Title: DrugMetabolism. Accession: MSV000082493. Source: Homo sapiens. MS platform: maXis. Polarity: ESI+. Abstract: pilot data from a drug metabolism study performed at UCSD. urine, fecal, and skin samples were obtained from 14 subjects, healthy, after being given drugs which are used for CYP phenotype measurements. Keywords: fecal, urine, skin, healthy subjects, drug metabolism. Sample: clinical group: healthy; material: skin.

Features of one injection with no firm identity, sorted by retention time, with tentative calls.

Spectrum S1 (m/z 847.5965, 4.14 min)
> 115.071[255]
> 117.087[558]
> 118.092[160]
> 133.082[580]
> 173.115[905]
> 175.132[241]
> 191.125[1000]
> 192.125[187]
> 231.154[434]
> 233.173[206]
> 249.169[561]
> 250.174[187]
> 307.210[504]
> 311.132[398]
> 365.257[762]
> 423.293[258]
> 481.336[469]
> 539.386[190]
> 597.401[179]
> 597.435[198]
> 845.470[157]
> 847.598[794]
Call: Ion formula probably C48H84N2O8P+. Another ion of the same compound would help confirm this.

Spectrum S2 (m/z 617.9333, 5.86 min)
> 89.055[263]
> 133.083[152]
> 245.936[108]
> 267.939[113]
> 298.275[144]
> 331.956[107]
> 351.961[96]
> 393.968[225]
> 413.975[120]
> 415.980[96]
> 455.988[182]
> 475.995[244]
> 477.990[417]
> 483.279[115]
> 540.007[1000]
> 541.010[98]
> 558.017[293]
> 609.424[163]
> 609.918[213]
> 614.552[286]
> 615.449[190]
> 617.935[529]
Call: No formula scored well. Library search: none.

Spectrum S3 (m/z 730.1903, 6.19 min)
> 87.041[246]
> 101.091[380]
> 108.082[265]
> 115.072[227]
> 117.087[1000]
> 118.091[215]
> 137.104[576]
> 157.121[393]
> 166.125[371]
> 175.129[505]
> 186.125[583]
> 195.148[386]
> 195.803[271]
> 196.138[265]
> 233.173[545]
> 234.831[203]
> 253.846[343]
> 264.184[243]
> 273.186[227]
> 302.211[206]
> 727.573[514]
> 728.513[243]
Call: By mass alone: 108.082 C7H10N+. No formula scored well. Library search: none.

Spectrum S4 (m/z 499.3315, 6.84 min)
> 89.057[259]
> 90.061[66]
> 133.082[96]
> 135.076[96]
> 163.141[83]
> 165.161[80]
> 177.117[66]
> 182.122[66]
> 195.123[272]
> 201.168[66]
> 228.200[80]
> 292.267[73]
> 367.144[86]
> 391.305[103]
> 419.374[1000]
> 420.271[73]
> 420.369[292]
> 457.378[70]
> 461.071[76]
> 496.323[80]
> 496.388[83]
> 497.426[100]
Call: Mass differences fit SO3 to 419.374. No formula scored well. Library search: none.
